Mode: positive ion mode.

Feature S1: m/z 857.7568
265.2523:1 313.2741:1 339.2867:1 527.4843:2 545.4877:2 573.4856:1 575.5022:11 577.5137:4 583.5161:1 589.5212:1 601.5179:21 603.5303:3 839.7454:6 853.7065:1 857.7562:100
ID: Ion formula probably C55H101O6+. Retention time: 10.4 min.
Fragment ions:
857.7562: C55H101O6+ (precursor)
839.7454: C55H99O5+ (loss of H2O)
601.5179: C39H69O4+
575.5022: C37H67O4+
573.4856: C37H65O4+
527.4843: C36H63O2+
313.2741: C19H37O3+
265.2523: C18H33O+

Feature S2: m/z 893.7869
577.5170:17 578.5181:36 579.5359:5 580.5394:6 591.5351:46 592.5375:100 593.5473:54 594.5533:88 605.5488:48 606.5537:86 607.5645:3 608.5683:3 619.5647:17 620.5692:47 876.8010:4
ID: Ion formula probably C57H106NaO5+. Retention time: 11.1 min.

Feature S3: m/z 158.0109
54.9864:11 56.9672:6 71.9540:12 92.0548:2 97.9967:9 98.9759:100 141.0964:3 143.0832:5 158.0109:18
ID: Reads as inorganic or metal-containing ion. Retention time: 11.3 min.

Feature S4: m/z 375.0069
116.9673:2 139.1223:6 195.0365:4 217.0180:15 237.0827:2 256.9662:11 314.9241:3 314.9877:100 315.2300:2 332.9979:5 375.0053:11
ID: Reads as inorganic or metal-containing ion. Retention time: 12.5 min.

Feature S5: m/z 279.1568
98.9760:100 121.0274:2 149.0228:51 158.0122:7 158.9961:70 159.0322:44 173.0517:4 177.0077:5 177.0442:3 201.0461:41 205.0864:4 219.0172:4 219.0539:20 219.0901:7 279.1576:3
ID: Reads as calcium adduct ion (CaC10H27N2O4+). Retention time: 15.1 min.

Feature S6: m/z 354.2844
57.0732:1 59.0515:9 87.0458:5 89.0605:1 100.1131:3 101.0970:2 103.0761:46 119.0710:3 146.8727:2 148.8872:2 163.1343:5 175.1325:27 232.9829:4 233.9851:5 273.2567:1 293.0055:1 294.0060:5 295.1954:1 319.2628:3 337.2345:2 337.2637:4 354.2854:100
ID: Fragments with one fitting formula: 119.0710 C5H11O3+, 103.0761 C5H11O2+, 100.1131 C6H14N+. No confident formula. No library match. Retention time: 15.2 min.

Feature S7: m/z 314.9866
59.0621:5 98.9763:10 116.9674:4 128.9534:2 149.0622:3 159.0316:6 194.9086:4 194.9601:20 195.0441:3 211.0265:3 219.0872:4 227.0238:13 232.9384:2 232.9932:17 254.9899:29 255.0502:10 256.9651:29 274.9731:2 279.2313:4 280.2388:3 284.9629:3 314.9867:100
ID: Reads as metal adduct ion. Retention time: 15.9 min.

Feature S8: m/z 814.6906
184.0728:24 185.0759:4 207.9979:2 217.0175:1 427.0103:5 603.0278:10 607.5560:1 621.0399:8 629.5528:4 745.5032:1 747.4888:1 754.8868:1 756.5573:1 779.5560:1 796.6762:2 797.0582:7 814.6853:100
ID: Ion formula probably C47H94N2O6P+. The selected precursor is its M+1 isotope peak. Retention time: 16.8 min.

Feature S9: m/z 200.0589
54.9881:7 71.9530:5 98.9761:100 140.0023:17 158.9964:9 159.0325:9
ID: Reads as calcium adduct ion (CaC7H14NO3+). Retention time: 17.3 min.

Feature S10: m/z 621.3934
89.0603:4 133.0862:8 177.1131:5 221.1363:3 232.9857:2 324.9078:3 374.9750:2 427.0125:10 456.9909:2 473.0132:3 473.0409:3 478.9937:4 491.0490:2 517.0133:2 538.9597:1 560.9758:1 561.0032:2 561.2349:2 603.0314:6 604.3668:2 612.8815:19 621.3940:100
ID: Mass differences fit NH3 to 604.3668. Fragments with one fitting formula: 89.0603 C4H9O2+. Possible markers: 89.0603 (polyethylene glycol unit). No confident formula. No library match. Retention time: 17.8 min.

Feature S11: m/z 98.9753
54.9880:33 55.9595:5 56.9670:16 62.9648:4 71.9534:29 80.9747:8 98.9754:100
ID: Reads as inorganic or metal-containing ion. Retention time: 18.8 min.

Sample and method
Organism: Mus musculus
Strain: BTBR
Method: QTOF positive mode
Material: sciatic nerve
Genotype: wild type
Treatment: high-fat diet (54% kcal lard)
Time: 36 weeks of age
Study: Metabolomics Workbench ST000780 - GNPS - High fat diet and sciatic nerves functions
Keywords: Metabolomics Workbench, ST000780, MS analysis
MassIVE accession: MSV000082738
